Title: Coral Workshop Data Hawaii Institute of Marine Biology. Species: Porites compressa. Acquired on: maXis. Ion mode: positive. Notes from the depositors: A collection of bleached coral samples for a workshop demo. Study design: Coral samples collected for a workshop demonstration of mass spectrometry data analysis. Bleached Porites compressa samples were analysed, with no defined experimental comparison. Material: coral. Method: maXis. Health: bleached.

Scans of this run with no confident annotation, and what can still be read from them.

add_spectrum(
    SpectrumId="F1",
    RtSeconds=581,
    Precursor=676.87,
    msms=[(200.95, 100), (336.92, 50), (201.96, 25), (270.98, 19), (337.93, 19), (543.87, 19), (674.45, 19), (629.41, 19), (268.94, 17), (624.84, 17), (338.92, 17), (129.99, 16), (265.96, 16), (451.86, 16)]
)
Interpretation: Reads as inorganic or metal-containing ion.

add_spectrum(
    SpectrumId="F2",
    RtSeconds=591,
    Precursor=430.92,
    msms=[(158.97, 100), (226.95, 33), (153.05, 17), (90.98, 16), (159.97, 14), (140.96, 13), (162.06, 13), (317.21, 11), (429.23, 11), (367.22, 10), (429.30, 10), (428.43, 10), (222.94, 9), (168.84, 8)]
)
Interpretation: Reads as inorganic or metal-containing ion.

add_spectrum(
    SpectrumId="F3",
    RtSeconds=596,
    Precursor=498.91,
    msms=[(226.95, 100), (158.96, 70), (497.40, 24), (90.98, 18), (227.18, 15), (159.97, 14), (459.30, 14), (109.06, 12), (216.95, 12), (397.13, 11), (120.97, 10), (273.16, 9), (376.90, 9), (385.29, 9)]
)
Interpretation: Reads as inorganic or metal-containing ion. This scan alone may not settle the call.

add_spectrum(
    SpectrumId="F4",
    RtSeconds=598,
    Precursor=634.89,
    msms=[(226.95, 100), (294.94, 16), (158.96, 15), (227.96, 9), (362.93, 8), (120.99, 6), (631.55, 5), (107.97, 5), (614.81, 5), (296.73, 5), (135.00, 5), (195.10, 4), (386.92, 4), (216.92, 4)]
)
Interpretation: Reads as inorganic or metal-containing ion.

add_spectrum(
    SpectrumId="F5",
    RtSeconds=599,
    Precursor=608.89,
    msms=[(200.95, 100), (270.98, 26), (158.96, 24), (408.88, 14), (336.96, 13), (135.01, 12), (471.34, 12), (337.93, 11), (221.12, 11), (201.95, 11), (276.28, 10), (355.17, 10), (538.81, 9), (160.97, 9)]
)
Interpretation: Reads as inorganic or metal-containing ion.

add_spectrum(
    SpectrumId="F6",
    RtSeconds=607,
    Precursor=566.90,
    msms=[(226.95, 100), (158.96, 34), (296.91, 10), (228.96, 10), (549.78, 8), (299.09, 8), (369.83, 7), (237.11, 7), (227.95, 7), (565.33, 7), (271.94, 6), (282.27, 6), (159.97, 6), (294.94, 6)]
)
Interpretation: Reads as inorganic or metal-containing ion.

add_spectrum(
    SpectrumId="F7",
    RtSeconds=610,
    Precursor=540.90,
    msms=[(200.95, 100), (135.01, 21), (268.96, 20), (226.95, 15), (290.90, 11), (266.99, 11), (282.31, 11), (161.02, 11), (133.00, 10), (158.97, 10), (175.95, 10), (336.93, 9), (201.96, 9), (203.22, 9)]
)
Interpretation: Reads as inorganic or metal-containing ion.

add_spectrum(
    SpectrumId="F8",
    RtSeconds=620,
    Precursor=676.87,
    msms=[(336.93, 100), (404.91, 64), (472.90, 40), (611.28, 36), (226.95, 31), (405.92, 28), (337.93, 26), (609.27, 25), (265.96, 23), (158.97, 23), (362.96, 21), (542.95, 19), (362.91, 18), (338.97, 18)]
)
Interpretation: Reads as inorganic or metal-containing ion.

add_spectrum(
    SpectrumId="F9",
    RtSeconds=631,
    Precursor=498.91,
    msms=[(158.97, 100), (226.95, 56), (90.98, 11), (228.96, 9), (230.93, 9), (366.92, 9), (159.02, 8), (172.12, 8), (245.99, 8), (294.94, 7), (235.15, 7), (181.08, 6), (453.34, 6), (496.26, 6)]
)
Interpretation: Reads as inorganic or metal-containing ion.

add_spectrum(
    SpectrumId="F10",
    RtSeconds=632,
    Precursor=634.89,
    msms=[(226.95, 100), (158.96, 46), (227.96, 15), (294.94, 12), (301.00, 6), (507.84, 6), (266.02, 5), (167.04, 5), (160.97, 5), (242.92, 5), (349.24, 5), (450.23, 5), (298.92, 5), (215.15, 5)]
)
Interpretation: Reads as inorganic or metal-containing ion.

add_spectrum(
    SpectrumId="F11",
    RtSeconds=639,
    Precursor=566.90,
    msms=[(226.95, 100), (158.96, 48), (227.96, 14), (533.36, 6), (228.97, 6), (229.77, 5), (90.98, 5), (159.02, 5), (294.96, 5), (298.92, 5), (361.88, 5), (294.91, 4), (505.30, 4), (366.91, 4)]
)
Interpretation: Reads as inorganic or metal-containing ion.

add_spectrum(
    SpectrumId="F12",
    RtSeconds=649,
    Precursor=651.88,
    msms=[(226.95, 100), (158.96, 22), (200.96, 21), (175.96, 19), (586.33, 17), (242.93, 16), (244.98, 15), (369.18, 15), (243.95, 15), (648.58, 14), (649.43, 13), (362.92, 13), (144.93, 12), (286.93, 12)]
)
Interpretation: Reads as inorganic or metal-containing ion.

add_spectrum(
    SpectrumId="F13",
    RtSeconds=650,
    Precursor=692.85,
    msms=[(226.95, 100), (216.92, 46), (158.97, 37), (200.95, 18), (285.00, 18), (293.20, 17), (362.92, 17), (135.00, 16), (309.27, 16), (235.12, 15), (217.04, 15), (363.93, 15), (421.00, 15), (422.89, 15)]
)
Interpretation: Reads as inorganic or metal-containing ion.

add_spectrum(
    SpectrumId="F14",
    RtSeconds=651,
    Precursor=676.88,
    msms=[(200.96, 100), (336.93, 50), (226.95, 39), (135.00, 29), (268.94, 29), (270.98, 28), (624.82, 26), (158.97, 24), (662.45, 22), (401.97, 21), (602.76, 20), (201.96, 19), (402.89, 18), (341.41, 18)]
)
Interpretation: Reads as inorganic or metal-containing ion.

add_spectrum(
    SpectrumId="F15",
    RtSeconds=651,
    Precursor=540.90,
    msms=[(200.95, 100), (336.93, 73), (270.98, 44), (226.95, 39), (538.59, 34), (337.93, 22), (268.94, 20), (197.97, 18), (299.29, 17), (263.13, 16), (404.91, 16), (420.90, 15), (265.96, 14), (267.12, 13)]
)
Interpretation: Reads as inorganic or metal-containing ion.

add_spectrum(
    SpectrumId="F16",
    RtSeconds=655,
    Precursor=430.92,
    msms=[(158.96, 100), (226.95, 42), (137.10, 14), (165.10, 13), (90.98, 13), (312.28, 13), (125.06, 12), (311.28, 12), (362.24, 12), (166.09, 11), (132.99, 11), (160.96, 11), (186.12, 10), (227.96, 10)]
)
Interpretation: Reads as inorganic or metal-containing ion. This scan alone may not settle the call.

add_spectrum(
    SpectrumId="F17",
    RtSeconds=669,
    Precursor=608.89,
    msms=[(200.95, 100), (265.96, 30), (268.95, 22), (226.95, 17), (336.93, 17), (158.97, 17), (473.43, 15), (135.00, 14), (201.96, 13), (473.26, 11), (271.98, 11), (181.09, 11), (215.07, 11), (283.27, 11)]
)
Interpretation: Reads as inorganic or metal-containing ion.

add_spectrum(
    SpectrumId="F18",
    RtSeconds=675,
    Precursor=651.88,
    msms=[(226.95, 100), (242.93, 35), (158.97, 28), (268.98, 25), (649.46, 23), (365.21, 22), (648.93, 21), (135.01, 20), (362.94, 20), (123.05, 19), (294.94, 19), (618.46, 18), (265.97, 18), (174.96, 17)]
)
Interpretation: Reads as inorganic or metal-containing ion.

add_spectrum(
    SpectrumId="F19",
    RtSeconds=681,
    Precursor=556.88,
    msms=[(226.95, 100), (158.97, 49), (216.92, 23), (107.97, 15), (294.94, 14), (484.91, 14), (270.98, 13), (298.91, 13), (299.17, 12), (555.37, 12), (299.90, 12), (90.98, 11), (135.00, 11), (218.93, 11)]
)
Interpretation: Reads as inorganic or metal-containing ion.

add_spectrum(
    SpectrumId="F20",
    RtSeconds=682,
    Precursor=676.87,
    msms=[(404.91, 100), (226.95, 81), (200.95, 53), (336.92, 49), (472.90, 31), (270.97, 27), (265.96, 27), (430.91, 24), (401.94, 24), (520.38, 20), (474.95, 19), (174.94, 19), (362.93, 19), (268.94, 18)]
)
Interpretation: Reads as inorganic or metal-containing ion.

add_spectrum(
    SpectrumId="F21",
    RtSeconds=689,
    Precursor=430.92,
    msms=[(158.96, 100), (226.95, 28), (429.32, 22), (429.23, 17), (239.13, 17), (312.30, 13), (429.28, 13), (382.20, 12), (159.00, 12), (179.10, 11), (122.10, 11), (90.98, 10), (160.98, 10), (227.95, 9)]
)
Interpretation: Reads as inorganic or metal-containing ion. This scan alone may not settle the call.

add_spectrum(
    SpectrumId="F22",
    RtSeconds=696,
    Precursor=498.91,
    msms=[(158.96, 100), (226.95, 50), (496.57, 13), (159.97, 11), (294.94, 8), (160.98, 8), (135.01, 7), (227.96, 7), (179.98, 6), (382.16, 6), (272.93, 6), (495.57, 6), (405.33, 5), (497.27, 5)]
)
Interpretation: Reads as inorganic or metal-containing ion.

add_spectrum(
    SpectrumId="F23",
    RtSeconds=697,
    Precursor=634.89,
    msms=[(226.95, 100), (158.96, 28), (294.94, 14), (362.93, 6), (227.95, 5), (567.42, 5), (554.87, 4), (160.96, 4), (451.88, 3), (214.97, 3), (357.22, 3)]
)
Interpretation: Reads as inorganic or metal-containing ion.

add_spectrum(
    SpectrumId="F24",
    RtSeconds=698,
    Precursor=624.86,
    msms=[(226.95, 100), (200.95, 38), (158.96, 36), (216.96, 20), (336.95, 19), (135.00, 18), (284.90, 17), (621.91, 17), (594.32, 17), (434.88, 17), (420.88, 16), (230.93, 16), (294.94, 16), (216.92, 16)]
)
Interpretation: Reads as inorganic or metal-containing ion.

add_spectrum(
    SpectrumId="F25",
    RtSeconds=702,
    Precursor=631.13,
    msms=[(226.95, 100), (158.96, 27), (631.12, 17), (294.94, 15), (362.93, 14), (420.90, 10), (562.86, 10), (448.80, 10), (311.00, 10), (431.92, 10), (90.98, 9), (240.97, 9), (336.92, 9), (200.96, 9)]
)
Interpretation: Reads as inorganic or metal-containing ion.

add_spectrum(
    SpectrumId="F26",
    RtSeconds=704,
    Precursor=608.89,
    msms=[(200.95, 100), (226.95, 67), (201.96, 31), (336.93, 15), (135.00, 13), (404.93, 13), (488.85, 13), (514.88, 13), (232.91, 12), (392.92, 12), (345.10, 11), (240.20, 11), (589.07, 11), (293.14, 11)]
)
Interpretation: Reads as inorganic or metal-containing ion.

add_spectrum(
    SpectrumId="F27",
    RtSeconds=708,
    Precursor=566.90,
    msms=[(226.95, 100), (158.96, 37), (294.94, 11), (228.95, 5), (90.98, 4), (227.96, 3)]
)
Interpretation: Reads as inorganic or metal-containing ion.

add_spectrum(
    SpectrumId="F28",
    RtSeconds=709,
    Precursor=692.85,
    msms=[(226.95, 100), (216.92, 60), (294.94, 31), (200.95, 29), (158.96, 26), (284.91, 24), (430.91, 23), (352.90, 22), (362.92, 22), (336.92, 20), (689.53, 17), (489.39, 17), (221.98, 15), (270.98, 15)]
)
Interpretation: Reads as inorganic or metal-containing ion.

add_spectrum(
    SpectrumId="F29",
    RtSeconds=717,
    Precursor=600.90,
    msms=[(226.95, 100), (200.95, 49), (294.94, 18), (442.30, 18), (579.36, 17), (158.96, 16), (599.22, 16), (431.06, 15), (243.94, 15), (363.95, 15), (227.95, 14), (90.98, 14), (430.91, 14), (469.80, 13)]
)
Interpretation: Reads as inorganic or metal-containing ion.
